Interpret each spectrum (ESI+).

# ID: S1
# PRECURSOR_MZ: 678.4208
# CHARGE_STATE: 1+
* 57.0705 : 19 (C4H9+)
* 69.0704 : 14 (C5H9+)
* 74.0970 : 100
* 81.0704 : 23 (C6H9+)
* 93.0703 : 15 (C7H9+)
* 95.0859 : 28 (C7H11+)
* 107.0857 : 18 (C8H11+)
* 109.1014 : 20 (C8H13+)
* 119.0856 : 12 (C9H11+)
* 121.1013 : 19
* 123.0441 : 18 (C7H7O2+)
* 133.1011 : 14
* 135.1169 : 13
* 136.0617 : 47
* 173.1325 : 13
* 191.1791 : 21 (C14H23+)
* 263.1638 : 90 (C16H23O3+)
* 264.1671 : 20
Assignment: Ion formula probably C37H60NO10+. A better scan would help confirm this. It comes off at 10.3 min.

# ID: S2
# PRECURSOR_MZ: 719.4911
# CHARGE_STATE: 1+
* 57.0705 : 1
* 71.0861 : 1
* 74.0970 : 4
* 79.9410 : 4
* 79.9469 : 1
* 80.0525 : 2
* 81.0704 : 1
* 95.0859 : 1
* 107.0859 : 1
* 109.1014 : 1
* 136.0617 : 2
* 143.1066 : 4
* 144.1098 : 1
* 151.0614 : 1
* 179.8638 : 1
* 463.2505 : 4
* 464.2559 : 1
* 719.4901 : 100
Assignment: The ion is C36H72NaO12+. Another ion of the same compound would help confirm this. It comes off at 10.3 min.

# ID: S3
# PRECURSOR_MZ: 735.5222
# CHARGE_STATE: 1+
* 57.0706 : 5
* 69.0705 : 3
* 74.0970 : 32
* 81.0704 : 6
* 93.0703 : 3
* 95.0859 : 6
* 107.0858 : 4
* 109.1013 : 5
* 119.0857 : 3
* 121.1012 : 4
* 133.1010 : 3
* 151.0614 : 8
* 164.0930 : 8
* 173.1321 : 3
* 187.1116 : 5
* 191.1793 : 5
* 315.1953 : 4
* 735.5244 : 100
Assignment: Ion formula probably C37H76NaO12+. Another ion of the same compound would help confirm this. It comes off at 10.3 min.

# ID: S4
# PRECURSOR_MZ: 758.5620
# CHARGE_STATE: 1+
* 57.0705 : 20 (C4H9+)
* 59.0498 : 6 (C3H7O+)
* 69.0705 : 7 (C5H9+)
* 71.0861 : 14 (C5H11+)
* 74.0970 : 44
* 81.0704 : 10 (C6H9+)
* 85.1016 : 10 (C6H13+)
* 87.0445 : 6 (C4H7O2+)
* 89.0602 : 43 (C4H9O2+)
* 95.0859 : 15 (C7H11+)
* 107.0857 : 8 (C8H11+)
* 109.1014 : 8 (C8H13+)
* 121.1014 : 8
* 133.0857 : 12
* 191.1792 : 7 (C14H23+)
* 283.2628 : 100 (C18H35O2+)
* 284.2662 : 21
* 631.4020 : 12
Assignment: Ion formula probably C38H80NO13+. It comes off at 10.3 min.

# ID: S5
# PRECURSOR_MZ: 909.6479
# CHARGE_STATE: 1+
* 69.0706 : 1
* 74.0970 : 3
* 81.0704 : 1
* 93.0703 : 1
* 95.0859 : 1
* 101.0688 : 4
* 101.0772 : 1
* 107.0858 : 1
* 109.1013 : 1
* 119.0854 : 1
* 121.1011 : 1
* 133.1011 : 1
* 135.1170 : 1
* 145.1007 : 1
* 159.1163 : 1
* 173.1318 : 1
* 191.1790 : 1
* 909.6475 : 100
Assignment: Low-mass fragments fit 119.0854 C9H11+, 109.1013 C8H13+, 107.0858 C8H11+, 95.0859 C7H11+, 93.0703 C7H9+, 81.0704 C6H9+, 74.0970 C4H12N+. It comes off at 10.3 min.

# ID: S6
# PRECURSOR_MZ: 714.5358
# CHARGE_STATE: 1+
* 57.0706 : 5 (C4H9+)
* 71.0862 : 3
* 74.0970 : 6
* 89.0602 : 23 (C4H9O2+)
* 95.0859 : 3
* 133.0860 : 10
* 283.2628 : 100 (C18H35O2+)
* 284.2663 : 22
Assignment: Likely CCCCCCCCCCCCCCCC(=O)OCCOCCOCCOCCOCCOCCOCCOCCOCCOCCO or a close isomer (C36H72O12, [M+NH4]+). It comes off at 10.3 min.
Candidates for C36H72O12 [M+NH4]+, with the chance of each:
- CCCCCCCCCCCCCCCC(=O)OCCOCCOCCOCCOCCOCCOCCOCCOCCOCCO, p=72%
- none of these, p=28%

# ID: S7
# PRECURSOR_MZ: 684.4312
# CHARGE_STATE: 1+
* 57.0706 : 83 (C4H9+)
* 59.0498 : 21 (C3H7O+)
* 71.0861 : 73 (C5H11+)
* 74.0970 : 65 (C4H12N+)
* 81.0704 : 16 (C6H9+)
* 85.1016 : 48 (C6H13+)
* 89.0602 : 100 (C4H9O2+)
* 95.0859 : 32 (C7H11+)
* 102.0552 : 17 (C4H8NO2+)
* 107.0857 : 18 (C8H11+)
* 121.1013 : 17
* 133.0858 : 46
* 187.1117 : 36 (C13H15O+)
* 283.2627 : 24 (C18H35O2+)
* 308.1849 : 30
* 348.2165 : 22 (C20H30NO4+)
* 572.3578 : 22 (C33H50NO7+)
* 630.3992 : 31
Assignment: Ion formula probably C36H62NO11+. It comes off at 10.3 min.

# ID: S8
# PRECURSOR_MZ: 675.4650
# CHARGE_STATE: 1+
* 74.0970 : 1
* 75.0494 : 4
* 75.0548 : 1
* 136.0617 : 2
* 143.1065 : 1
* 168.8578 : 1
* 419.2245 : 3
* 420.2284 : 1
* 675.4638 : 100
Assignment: The ion is C34H68NaO11+. Another ion of the same compound would help confirm this. It comes off at 10.3 min.

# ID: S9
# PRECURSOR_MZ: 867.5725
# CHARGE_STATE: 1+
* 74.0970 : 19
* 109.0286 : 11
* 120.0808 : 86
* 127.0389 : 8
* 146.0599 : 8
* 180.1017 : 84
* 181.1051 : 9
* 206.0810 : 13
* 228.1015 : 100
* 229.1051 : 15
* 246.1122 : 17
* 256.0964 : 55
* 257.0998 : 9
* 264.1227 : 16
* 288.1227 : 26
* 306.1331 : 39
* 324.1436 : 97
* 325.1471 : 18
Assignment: Low-mass fragments fit 146.0599 C9H8NO+, 127.0389 C6H7O3+, 120.0808 C8H10N+, 109.0286 C6H5O2+, 74.0970 C4H12N+. It comes off at 10.3 min.

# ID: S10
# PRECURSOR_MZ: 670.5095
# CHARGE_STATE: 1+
* 57.0705 : 4 (C4H9+)
* 71.0861 : 3
* 89.0601 : 21 (C4H9O2+)
* 133.0859 : 8
* 283.2627 : 100 (C18H35O2+)
* 284.2661 : 23
Assignment: Likely CCCCCCCCCCCCCCCC(=O)OCCOCCOCCOCCOCCOCCOCCOCCOCCO or a close isomer (C34H68O11, [M+NH4]+). It comes off at 10.3 min.
Candidates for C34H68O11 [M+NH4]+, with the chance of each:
- CCCCCCCCCCCCCCCC(=O)OCCOCCOCCOCCOCCOCCOCCOCCOCCO, p=74%
- none of these, p=26%

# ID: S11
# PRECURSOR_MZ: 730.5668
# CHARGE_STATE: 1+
* 57.0705 : 44 (C4H9+)
* 59.0498 : 11 (C3H7O+)
* 69.0705 : 10 (C5H9+)
* 71.0861 : 33 (C5H11+)
* 74.0969 : 86
* 81.0704 : 13 (C6H9+)
* 85.1017 : 20 (C6H13+)
* 87.0445 : 11 (C4H7O2+)
* 89.0601 : 100 (C4H9O2+)
* 93.0703 : 9 (C7H9+)
* 95.0859 : 17 (C7H11+)
* 107.0857 : 12 (C8H11+)
* 109.1014 : 12 (C8H13+)
* 121.1012 : 11
* 133.0861 : 38
* 133.1012 : 9
* 177.1119 : 9 (C8H17O4+)
* 191.1792 : 13 (C14H23+)
Assignment: Ion formula probably C37H80NO12+. It comes off at 10.3 min.

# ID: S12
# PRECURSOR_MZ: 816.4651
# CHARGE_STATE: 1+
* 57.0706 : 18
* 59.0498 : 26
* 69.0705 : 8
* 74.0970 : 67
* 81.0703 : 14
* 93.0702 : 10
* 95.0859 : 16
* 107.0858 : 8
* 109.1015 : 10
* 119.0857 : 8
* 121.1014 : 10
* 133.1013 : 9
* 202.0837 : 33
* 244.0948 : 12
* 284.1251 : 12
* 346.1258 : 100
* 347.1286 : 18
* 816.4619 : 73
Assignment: Low-mass fragments fit 119.0857 C9H11+, 109.1015 C8H13+, 107.0858 C8H11+, 95.0859 C7H11+, 93.0702 C7H9+, 81.0703 C6H9+, 74.0970 C4H12N+. It comes off at 10.3 min.

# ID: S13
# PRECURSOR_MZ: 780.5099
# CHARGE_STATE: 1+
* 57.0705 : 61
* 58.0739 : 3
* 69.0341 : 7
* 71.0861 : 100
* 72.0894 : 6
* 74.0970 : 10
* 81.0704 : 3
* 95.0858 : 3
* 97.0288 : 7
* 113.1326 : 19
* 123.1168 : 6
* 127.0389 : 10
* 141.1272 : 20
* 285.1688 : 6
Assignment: Low-mass fragments fit 141.1272 C9H17O+, 127.0389 C6H7O3+, 113.1326 C8H17+, 97.0288 C5H5O2+, 74.0970 C4H12N+, 71.0861 C5H11+. It comes off at 10.3 min.

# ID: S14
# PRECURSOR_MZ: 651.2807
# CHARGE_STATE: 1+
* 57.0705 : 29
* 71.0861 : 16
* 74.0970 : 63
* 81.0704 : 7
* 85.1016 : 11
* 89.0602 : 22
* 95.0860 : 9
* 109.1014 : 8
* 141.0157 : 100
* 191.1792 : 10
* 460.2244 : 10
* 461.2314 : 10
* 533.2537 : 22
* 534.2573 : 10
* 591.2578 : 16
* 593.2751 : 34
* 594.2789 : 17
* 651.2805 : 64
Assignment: Low-mass fragments fit 109.1014 C8H13+, 95.0860 C7H11+, 89.0602 C4H9O2+, 85.1016 C6H13+, 81.0704 C6H9+, 74.0970 C4H12N+. It comes off at 10.3 min.

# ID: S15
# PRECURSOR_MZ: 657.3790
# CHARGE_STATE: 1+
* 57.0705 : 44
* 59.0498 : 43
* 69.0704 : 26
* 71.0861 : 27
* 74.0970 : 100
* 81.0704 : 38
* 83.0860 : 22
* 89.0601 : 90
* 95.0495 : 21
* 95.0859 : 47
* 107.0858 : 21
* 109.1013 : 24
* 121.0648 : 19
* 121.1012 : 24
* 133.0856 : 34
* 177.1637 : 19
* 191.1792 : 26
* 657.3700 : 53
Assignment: Low-mass fragments fit 121.0648 C8H9O+, 109.1013 C8H13+, 107.0858 C8H11+, 95.0859 C7H11+, 95.0495 C6H7O+, 89.0601 C4H9O2+, 83.0860 C6H11+, 81.0704 C6H9+, 74.0970 C4H12N+, 71.0861 C5H11+, 69.0704 C5H9+. Ranked ion formulas (unconfirmed): C29H57N2O14+ (79% of fragment height). It comes off at 10.3 min.

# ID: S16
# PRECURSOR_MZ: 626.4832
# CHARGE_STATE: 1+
* 57.0705 : 4 (C4H9+)
* 89.0601 : 17 (C4H9O2+)
* 133.0859 : 6
* 283.2628 : 100 (C18H35O2+)
* 284.2662 : 21
Assignment: Likely CCCCCCCCCCCCCCCC(=O)OCCOCCOCCOCCOCCOCCOCCOCCO or a close isomer (C32H64O10, [M+NH4]+). It comes off at 10.3 min.
Candidates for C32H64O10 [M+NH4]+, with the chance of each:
- CCCCCCCCCCCCCCCC(=O)OCCOCCOCCOCCOCCOCCOCCOCCO, p=78%
- none of these, p=22%

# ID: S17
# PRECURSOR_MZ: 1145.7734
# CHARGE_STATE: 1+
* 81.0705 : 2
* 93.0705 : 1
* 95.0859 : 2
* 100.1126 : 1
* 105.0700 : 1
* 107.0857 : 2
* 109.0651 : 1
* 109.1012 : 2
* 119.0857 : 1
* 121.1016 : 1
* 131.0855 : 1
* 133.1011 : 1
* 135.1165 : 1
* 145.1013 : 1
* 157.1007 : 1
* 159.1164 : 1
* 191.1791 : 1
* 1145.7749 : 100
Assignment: Low-mass fragments fit 119.0857 C9H11+, 109.1012 C8H13+, 109.0651 C7H9O+, 107.0857 C8H11+, 105.0700 C8H9+, 100.1126 C6H14N+, 95.0859 C7H11+. It comes off at 10.4 min.

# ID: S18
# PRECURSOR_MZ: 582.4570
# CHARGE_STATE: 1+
* 57.0705 : 4
* 74.0970 : 3
* 89.0601 : 12 (C4H9O2+)
* 133.0858 : 5
* 283.2627 : 100 (C18H35O2+)
* 284.2662 : 21
Assignment: Likely CCCCCCCCCCCCCCCC(=O)OCCOCCOCCOCCOCCOCCOCCO or a close isomer (C30H60O9, [M+NH4]+). It comes off at 10.4 min.
Candidates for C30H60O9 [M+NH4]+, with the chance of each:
- CCCCCCCCCCCCCCCC(=O)OCCOCCOCCOCCOCCOCCOCCO, p=71%
- none of these, p=29%

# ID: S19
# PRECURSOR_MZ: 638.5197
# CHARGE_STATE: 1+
* 57.0705 : 14 (C4H9+)
* 69.0705 : 6 (C5H9+)
* 74.0970 : 100 (C4H12N+)
* 75.1003 : 5
* 81.0704 : 8 (C6H9+)
* 83.0859 : 4 (C6H11+)
* 89.0602 : 7
* 93.0702 : 4 (C7H9+)
* 95.0859 : 11 (C7H11+)
* 107.0859 : 6 (C8H11+)
* 109.1014 : 8 (C8H13+)
* 119.0856 : 4
* 121.1012 : 7
* 123.1168 : 4
* 133.1011 : 4
* 135.1167 : 5
* 191.1793 : 11 (C14H23+)
* 216.7861 : 4
Assignment: Ion formula probably C34H72NO9+. Another ion of the same compound would help confirm this. It comes off at 10.4 min.

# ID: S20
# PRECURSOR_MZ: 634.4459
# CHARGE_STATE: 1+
* 57.0706 : 21 (C4H9+)
* 69.0704 : 24 (C5H9+)
* 74.0970 : 100
* 81.0704 : 33 (C6H9+)
* 83.0860 : 20 (C6H11+)
* 89.0602 : 43
* 95.0860 : 39 (C7H11+)
* 107.0858 : 23 (C8H11+)
* 109.1015 : 33 (C8H13+)
* 121.1013 : 24
* 123.1170 : 19
* 133.0855 : 20
* 133.1008 : 18
* 147.1166 : 17
* 173.1323 : 17
* 191.1794 : 23 (C14H23+)
* 303.2304 : 28
* 309.2786 : 55 (C20H37O2+)
Assignment: The ion is C40H60NO5+. A better scan would help confirm this. It comes off at 10.4 min.

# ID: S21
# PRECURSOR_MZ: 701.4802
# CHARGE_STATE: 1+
* 57.0705 : 7 (C4H9+)
* 67.0548 : 3 (C5H7+)
* 69.0705 : 5 (C5H9+)
* 71.0861 : 3 (C5H11+)
* 74.0970 : 21
* 77.9399 : 4
* 81.0704 : 5 (C6H9+)
* 83.0860 : 4 (C6H11+)
* 89.0601 : 3 (C4H9O2+)
* 95.0859 : 7 (C7H11+)
* 97.1015 : 3 (C7H13+)
* 107.0856 : 3 (C8H11+)
* 109.1015 : 4 (C8H13+)
* 121.1013 : 3
* 135.1167 : 3
* 187.1116 : 4 (C13H15O+)
* 191.1792 : 4 (C14H23+)
* 701.4811 : 100 (C36H70NaO11+ (precursor))
Assignment: Ion formula probably C36H70NaO11+. Likely class: Fatty Acyls. Another ion of the same compound would help confirm this. It comes off at 10.4 min.

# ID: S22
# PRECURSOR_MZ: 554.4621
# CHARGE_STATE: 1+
* 57.0705 : 64 (C4H9+)
* 59.0498 : 11 (C3H7O+)
* 69.0705 : 5 (C5H9+)
* 71.0861 : 65 (C5H11+)
* 72.0894 : 4
* 73.0653 : 5 (C4H9O+)
* 74.0969 : 8
* 83.0860 : 4 (C6H11+)
* 85.1016 : 41 (C6H13+)
* 87.0444 : 4 (C4H7O2+)
* 89.0601 : 100
* 90.0633 : 4
* 97.1014 : 4 (C7H13+)
* 99.1171 : 7 (C7H15+)
* 113.1326 : 4
* 117.0911 : 4
* 133.0859 : 42
* 177.1119 : 8
Assignment: [M+NH4]+ of C29H60O8; a weak lead is CCCCCCCCCCCCCCCOCCOCCOCCOCCOCCOCCOCCO or something close to it. Likely class: Organooxygen compounds. It comes off at 10.4 min.
Candidates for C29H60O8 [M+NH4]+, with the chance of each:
- CCCCCCCCCCCCCCCOCCOCCOCCOCCOCCOCCOCCO, p=63%
- none of these, p=37%

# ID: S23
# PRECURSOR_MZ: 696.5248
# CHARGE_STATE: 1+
* 57.0705 : 19 (C4H9+)
* 67.0549 : 9 (C5H7+)
* 69.0705 : 14 (C5H9+)
* 74.0970 : 100
* 81.0704 : 18 (C6H9+)
* 83.0860 : 12 (C6H11+)
* 89.0602 : 28 (C4H9O2+)
* 93.0703 : 9 (C7H9+)
* 95.0859 : 22 (C7H11+)
* 97.1015 : 9 (C7H13+)
* 107.0859 : 12 (C8H11+)
* 109.1014 : 15 (C8H13+)
* 121.1014 : 13
* 133.0861 : 13
* 135.1168 : 9
* 191.1789 : 11 (C14H23+)
* 309.2784 : 95 (C20H37O2+)
* 310.2817 : 24
Assignment: Ion formula probably C36H74NO11+. A better scan would help confirm this. It comes off at 10.4 min.

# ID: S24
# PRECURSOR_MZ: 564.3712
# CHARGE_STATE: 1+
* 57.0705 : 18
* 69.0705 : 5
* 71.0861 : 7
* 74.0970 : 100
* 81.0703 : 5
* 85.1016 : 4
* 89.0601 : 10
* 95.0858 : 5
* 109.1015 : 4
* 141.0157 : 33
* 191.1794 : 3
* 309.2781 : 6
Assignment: Low-mass fragments fit 89.0601 C4H9O2+, 81.0703 C6H9+, 74.0970 C4H12N+, 71.0861 C5H11+. It comes off at 10.4 min.

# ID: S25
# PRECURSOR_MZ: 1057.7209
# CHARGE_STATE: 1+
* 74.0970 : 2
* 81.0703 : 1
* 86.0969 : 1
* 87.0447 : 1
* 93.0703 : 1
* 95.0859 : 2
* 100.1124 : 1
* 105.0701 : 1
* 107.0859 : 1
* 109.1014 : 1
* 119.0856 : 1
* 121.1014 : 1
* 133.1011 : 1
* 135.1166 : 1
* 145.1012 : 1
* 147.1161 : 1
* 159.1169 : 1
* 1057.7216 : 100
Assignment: Low-mass fragments fit 119.0856 C9H11+, 109.1014 C8H13+, 107.0859 C8H11+, 105.0701 C8H9+, 100.1124 C6H14N+, 95.0859 C7H11+, 93.0703 C7H9+, 86.0969 C5H12N+, 81.0703 C6H9+, 74.0970 C4H12N+. It comes off at 10.4 min.

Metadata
Source given for the study: environmental samples
Acquired on: Q Exactive HF
Preparation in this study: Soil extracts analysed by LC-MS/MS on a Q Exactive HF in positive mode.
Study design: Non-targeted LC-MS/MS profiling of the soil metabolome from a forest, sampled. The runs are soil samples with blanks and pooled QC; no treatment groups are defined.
Material: forest soil
Method: positive mode LC-MS/MS, Q Exactive HF
Setting: forest
Title: Tuebingen Forest Soil Meta-Metabolome
Accession: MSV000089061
